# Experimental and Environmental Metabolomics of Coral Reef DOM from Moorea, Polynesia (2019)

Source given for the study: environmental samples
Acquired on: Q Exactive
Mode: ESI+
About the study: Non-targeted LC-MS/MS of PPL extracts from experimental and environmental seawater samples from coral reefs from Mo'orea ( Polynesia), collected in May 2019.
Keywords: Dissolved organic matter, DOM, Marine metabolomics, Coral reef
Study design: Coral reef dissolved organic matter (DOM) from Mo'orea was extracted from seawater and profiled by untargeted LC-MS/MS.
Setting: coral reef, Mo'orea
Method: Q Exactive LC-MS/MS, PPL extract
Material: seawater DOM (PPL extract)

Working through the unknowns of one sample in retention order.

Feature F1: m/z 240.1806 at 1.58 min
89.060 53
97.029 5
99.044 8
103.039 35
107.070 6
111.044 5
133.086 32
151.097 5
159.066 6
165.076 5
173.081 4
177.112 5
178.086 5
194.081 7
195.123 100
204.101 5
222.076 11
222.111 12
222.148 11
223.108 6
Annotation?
Ion C10H26NO5+, likely [M+NH4]+ of C10H22O5; structure open.
Candidates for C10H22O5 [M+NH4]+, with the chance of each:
  3,6,9,12-Tetraoxatetradecan-1-ol, CCOCCOCCOCCOCCO, p=43%
  none of these, p=57%
Peak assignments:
  195.123 C8H19O5+
  177.112 C8H17O4+
  151.097 C6H15O4+
  111.044 C6H7O2+
  107.070 C4H11O3+
  103.039 C4H7O3+
  99.044 C5H7O2+
  97.029 C5H5O2+
  89.060 C4H9O2+

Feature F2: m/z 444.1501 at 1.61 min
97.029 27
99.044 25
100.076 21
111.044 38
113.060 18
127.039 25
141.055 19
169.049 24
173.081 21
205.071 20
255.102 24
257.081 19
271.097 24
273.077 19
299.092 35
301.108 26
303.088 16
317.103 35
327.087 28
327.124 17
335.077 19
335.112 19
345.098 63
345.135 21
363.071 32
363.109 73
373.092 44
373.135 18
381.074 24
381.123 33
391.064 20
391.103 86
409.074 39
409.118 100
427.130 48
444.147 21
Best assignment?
The ion is C19H26NO11+.
Peak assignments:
  444.147 precursor
  391.103 C19H19O9+
  373.092 C19H17O8+
  363.109 C18H19O8+
  363.071 C17H15O9+
  345.098 C18H17O7+
  335.112 C17H19O7+
  335.077 C16H15O8+
  327.087 C18H15O6+
  317.103 C17H17O6+
  301.108 C17H17O5+
  299.092 C17H15O5+
  271.097 C16H15O4+
  255.102 C16H15O3+
  205.071 C8H13O6+
  173.081 C8H13O4+
  169.049 C8H9O4+
  141.055 C7H9O3+
  127.039 C6H7O3+
  113.060 C6H9O2+
  111.044 C6H7O2+
  99.044 C5H7O2+
  97.029 C5H5O2+

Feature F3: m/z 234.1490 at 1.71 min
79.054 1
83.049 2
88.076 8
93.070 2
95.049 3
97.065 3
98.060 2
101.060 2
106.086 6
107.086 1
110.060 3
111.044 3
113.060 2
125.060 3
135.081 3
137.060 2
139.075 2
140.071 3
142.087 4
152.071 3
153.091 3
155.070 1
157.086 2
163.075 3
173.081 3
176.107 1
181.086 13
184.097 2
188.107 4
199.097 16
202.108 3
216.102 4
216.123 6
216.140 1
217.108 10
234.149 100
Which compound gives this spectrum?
Ion formula probably C14H20NO2+. This scan alone may not settle the call.
Peak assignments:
  234.149 precursor
  188.107 C12H14NO+
  176.107 C11H14NO+
  163.075 C10H11O2+
  153.091 C9H13O2+
  152.071 C8H10NO2+
  142.087 C7H12NO2+
  140.071 C7H10NO2+
  139.075 C8H11O2+
  137.060 C8H9O2+
  135.081 C9H11O+
  125.060 C7H9O2+
  113.060 C6H9O2+
  111.044 C6H7O2+
  110.060 C6H8NO+
  107.086 C8H11+
  106.086 C4H12NO2+
  101.060 C5H9O2+
  98.060 C5H8NO+
  97.065 C6H9O+
  95.049 C6H7O+
  93.070 C7H9+
  88.076 C4H10NO+
  83.049 C5H7O+
  79.054 C6H7+

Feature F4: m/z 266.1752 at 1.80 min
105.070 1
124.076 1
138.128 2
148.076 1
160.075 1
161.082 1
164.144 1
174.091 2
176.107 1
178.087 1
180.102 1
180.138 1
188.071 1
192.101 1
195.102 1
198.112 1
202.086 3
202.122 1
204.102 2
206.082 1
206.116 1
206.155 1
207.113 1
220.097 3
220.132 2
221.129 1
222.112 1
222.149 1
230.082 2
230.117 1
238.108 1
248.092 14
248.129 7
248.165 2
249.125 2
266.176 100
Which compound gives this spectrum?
The ion is C15H24NO3+.

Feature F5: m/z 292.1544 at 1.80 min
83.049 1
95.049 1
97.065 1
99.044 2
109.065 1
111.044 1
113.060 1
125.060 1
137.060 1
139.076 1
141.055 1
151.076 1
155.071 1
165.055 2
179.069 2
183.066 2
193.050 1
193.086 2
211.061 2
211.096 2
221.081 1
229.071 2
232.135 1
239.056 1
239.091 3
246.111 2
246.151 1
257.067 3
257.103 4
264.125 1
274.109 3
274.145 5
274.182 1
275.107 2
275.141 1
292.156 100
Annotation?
The ion is C16H22NO4+.

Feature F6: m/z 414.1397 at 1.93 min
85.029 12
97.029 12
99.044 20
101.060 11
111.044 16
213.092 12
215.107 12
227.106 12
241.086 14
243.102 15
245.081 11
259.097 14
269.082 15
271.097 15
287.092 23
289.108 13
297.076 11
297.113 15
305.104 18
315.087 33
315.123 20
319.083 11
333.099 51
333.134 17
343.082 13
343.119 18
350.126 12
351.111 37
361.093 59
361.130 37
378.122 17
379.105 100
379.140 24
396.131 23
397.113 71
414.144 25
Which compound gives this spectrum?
Ion C18H24NO10+, likely [M+NH4]+ of C18H20O10; structure open.
Peak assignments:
  414.144 precursor
  397.113 C18H21O10+
  361.093 C18H17O8+
  343.082 C18H15O7+
  333.099 C17H17O7+
  315.087 C17H15O6+
  297.076 C17H13O5+
  289.108 C16H17O5+
  287.092 C16H15O5+
  271.097 C16H15O4+
  269.082 C16H13O4+
  259.097 C15H15O4+
  245.081 C14H13O4+
  243.102 C15H15O3+
  241.086 C15H13O3+
  227.106 C15H15O2+
  215.107 C14H15O2+
  213.092 C14H13O2+
  111.044 C6H7O2+
  101.060 C5H9O2+
  99.044 C5H7O2+
  97.029 C5H5O2+
  85.029 C4H5O2+

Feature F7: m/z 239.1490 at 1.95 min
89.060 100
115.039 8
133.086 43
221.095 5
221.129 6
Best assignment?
[M+H]+ of C10H22O6, probably pentaethylene glycol, OCCOCCOCCOCCOCCO.
Candidates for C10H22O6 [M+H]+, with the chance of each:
  pentaethylene glycol, OCCOCCOCCOCCOCCO, p=83%
  none of these, p=17%
Peak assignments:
  133.086 C6H13O3+ from *CCOCCOCCO
  115.039 C5H7O3+
  89.060 C4H9O2+ from *CCOCCO

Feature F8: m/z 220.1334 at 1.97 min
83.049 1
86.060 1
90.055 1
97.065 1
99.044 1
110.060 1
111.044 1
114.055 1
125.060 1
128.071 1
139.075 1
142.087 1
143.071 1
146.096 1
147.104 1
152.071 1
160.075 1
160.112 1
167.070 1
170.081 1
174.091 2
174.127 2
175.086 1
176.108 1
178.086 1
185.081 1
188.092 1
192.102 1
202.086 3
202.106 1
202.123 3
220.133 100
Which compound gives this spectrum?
Ion C13H18NO2+, likely [M+H]+ of C13H17NO2; structure open.
Peak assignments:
  220.133 precursor
  202.123 C13H16NO+
  192.102 C11H14NO2+
  178.086 C10H12NO2+
  176.108 C11H14NO+
  174.127 C12H16N+
  174.091 C11H12NO+
  160.112 C11H14N+
  160.075 C10H10NO+
  152.071 C8H10NO2+
  147.104 C10H13N+•
  146.096 C10H12N+
  142.087 C7H12NO2+
  139.075 C8H11O2+
  128.071 C6H10NO2+
  125.060 C7H9O2+
  114.055 C5H8NO2+
  111.044 C6H7O2+
  110.060 C6H8NO+
  99.044 C5H7O2+
  97.065 C6H9O+
  90.055 C3H8NO2+
  86.060 C4H8NO+
  83.049 C5H7O+

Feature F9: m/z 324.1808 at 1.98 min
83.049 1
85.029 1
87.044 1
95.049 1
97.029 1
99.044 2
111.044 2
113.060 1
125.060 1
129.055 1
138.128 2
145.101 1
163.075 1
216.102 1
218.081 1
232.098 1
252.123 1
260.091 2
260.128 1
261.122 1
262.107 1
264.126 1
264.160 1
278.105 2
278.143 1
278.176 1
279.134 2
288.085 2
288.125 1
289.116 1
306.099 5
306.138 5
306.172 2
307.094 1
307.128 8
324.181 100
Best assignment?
Ion formula probably C17H26NO5+. This scan alone may not settle the call.

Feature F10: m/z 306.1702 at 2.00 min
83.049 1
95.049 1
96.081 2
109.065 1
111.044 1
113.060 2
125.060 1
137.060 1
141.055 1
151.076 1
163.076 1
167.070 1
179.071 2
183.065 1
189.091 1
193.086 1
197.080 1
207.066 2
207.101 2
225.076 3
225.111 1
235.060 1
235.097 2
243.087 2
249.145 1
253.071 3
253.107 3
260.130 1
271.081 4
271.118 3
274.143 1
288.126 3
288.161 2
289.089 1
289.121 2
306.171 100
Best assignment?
The ion is C17H24NO4+. This scan alone may not settle the call.
Peak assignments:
  306.171 precursor
  235.097 C13H15O4+
  207.101 C12H15O3+
  207.066 C11H11O4+
  197.080 C10H13O4+
  193.086 C11H13O3+
  189.091 C12H13O2+
  183.065 C9H11O4+
  179.071 C10H11O3+
  167.070 C9H11O3+
  163.076 C10H11O2+
  151.076 C9H11O2+
  141.055 C7H9O3+
  137.060 C8H9O2+
  125.060 C7H9O2+
  113.060 C6H9O2+
  111.044 C6H7O2+
  109.065 C7H9O+
  96.081 C6H10N+
  95.049 C6H7O+
  83.049 C5H7O+

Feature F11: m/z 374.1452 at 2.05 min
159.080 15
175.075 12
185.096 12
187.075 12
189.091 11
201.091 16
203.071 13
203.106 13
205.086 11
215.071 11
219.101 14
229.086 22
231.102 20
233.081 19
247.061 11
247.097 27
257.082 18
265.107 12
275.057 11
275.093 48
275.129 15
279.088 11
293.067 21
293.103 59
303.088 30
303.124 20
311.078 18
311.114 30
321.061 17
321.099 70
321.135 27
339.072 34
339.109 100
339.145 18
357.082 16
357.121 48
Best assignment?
Ion C16H24NO9+, likely [M+NH4]+ of C16H20O9; structure open.

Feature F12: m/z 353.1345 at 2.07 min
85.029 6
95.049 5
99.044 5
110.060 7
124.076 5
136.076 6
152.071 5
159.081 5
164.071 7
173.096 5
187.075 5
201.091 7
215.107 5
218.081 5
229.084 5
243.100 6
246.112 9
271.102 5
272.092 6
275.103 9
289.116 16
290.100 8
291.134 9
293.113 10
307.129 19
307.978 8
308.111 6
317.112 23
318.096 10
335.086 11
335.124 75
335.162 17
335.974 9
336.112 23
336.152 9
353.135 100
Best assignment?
Ion formula probably C16H21N2O7+.
Peak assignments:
  353.135 precursor
  335.124 C16H19N2O6+
  317.112 C16H17N2O5+
  307.129 C15H19N2O5+
  293.113 C14H17N2O5+
  291.134 C15H19N2O4+
  289.116 C12H19NO7+•
  275.103 C14H15N2O4+
  272.092 C15H14NO4+
  246.112 C14H16NO3+
  218.081 C12H12NO3+
  215.107 C14H15O2+
  201.091 C13H13O2+
  187.075 C12H11O2+
  173.096 C12H13O+
  164.071 C9H10NO2+
  159.081 C11H11O+
  152.071 C8H10NO2+
  136.076 C8H10NO+
  124.076 C7H10NO+
  110.060 C6H8NO+
  99.044 C5H7O2+
  95.049 C6H7O+
  85.029 C4H5O2+

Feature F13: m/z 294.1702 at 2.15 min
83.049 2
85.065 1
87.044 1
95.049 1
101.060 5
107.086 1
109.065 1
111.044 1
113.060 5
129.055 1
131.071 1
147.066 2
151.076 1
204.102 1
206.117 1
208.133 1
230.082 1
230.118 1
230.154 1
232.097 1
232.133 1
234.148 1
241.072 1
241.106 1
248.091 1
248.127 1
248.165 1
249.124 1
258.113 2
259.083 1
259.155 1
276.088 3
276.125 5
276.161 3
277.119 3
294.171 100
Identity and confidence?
Ion formula probably C16H24NO4+.
Peak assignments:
  294.171 precursor
  276.161 C16H22NO3+
  248.165 C15H22NO2+
  248.127 C14H18NO3+
  232.133 C14H18NO2+
  232.097 C13H14NO3+
  230.154 C15H20NO+
  230.118 C14H16NO2+
  208.133 C12H18NO2+
  206.117 C12H16NO2+
  204.102 C12H14NO2+
  151.076 C9H11O2+
  147.066 C6H11O4+
  131.071 C6H11O3+
  129.055 C6H9O3+
  113.060 C6H9O2+
  111.044 C6H7O2+
  109.065 C7H9O+
  107.086 C8H11+
  101.060 C5H9O2+
  95.049 C6H7O+
  87.044 C4H7O2+
  85.065 C5H9O+
  83.049 C5H7O+

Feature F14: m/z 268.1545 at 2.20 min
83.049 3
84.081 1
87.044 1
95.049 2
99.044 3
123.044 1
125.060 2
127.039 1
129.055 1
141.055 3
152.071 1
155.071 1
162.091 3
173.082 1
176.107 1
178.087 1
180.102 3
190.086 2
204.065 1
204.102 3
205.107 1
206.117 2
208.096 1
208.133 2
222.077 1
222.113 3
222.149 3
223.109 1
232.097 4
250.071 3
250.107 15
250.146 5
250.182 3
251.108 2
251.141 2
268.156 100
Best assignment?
The ion is C14H22NO4+.
Peak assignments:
  268.156 precursor
  222.149 C13H20NO2+
  222.113 C12H16NO3+
  208.133 C12H18NO2+
  206.117 C12H16NO2+
  204.102 C12H14NO2+
  190.086 C11H12NO2+
  180.102 C10H14NO2+
  178.087 C10H12NO2+
  176.107 C11H14NO+
  173.082 C8H13O4+
  162.091 C10H12NO+
  155.071 C8H11O3+
  152.071 C8H10NO2+
  141.055 C7H9O3+
  129.055 C6H9O3+
  127.039 C6H7O3+
  125.060 C7H9O2+
  123.044 C7H7O2+
  99.044 C5H7O2+
  95.049 C6H7O+
  87.044 C4H7O2+
  84.081 C5H10N+
  83.049 C5H7O+

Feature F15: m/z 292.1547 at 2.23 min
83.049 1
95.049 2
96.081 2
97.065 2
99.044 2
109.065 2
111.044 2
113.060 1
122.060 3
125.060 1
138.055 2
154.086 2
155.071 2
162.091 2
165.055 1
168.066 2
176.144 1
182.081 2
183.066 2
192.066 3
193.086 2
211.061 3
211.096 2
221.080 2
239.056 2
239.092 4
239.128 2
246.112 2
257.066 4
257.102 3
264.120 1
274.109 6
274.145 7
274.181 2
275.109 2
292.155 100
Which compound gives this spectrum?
Ion formula probably C16H22NO4+.
Peak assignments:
  292.155 precursor
  274.145 C16H20NO3+
  246.112 C14H16NO3+
  239.128 C13H19O4+
  221.080 C12H13O4+
  211.096 C11H15O4+
  193.086 C11H13O3+
  192.066 C10H10NO3+
  183.066 C9H11O4+
  182.081 C9H12NO3+
  176.144 C12H18N+
  168.066 C8H10NO3+
  165.055 C9H9O3+
  162.091 C10H12NO+
  155.071 C8H11O3+
  154.086 C8H12NO2+
  138.055 C7H8NO2+
  125.060 C7H9O2+
  122.060 C7H8NO+
  113.060 C6H9O2+
  111.044 C6H7O2+
  109.065 C7H9O+
  99.044 C5H7O2+
  97.065 C6H9O+
  96.081 C6H10N+
  95.049 C6H7O+
  83.049 C5H7O+

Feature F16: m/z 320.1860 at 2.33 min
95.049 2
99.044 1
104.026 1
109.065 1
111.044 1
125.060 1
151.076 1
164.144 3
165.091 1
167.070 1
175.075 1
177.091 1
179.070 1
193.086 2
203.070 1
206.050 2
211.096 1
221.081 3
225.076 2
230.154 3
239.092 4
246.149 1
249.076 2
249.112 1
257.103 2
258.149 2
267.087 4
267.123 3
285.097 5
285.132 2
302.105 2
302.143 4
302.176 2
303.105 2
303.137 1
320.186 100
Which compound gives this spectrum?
Ion formula probably C18H26NO4+. This scan alone may not settle the call.
Peak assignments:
  320.186 precursor
  302.176 C18H24NO3+
  258.149 C16H20NO2+
  249.112 C14H17O4+
  246.149 C15H20NO2+
  230.154 C15H20NO+
  221.081 C12H13O4+
  211.096 C11H15O4+
  203.070 C12H11O3+
  193.086 C11H13O3+
  179.070 C10H11O3+
  177.091 C11H13O2+
  175.075 C11H11O2+
  167.070 C9H11O3+
  165.091 C10H13O2+
  164.144 C11H18N+
  151.076 C9H11O2+
  125.060 C7H9O2+
  111.044 C6H7O2+
  109.065 C7H9O+
  104.026 C7H4O+•
  99.044 C5H7O2+
  95.049 C6H7O+
